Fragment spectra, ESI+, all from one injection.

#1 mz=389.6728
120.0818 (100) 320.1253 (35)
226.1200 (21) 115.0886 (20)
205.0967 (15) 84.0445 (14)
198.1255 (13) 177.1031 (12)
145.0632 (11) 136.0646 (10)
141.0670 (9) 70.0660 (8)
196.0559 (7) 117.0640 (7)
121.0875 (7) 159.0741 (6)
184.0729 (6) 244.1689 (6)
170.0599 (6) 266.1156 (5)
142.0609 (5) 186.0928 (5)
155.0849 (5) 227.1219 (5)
Fragments with one fitting formula: 142.0609 C5H8N3O2+, 120.0818 C8H10N+, 84.0445 C4H6NO+, 70.0660 C4H8N+. Eluted at 145 s.

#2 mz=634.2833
315.1666 (100) 226.1184 (40)
298.1403 (29)(C13H20N3O5+) 320.1248 (29)(C15H18N3O5+)
120.0812 (27)(C8H10N+) 634.2845 (17)(C28H40N7O10+ precursor)
201.0862 (16)(C6H11N5O3+•) 218.1132 (15)
316.1726 (13) 198.1244 (13)(C9H16N3O2+)
115.0864 (13)(C5H11N2O+) 545.2348 (12)(C25H33N6O8+)
200.1024 (10) 430.1971 (9)
417.1766 (8) 70.0663 (7)(C4H8N+)
434.2032 (7) 227.1210 (6)
205.1003 (6) 341.1504 (5)
299.1470 (4) 185.0890 (4)
213.0867 (4) 202.0898 (4)
546.2380 (3) 219.1184 (3)
321.1216 (3) 395.1547 (3)
177.1024 (3) 230.1142 (3)
270.1097 (3) 398.1873 (3)
228.1235 (2) 517.2390 (2)
Tentative composition C28H40N7O10+. (p = 0.59). Eluted at 153 s.

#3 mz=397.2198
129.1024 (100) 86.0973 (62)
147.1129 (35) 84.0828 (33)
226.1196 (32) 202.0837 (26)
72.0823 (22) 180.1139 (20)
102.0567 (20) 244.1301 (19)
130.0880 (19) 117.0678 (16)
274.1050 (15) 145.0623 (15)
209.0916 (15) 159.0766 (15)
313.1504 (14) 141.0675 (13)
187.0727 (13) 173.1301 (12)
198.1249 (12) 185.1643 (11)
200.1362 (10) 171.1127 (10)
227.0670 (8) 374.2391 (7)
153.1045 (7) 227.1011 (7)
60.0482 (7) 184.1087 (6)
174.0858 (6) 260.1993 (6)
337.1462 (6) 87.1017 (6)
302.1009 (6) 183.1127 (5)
Fragments with one fitting formula: 159.0766 C6H11N2O3+, 147.1129 C6H15N2O2+, 86.0973 C5H12N+. Eluted at 138 s.

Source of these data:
Organism or sample type: Mus musculus
MS platform: impact
Preparation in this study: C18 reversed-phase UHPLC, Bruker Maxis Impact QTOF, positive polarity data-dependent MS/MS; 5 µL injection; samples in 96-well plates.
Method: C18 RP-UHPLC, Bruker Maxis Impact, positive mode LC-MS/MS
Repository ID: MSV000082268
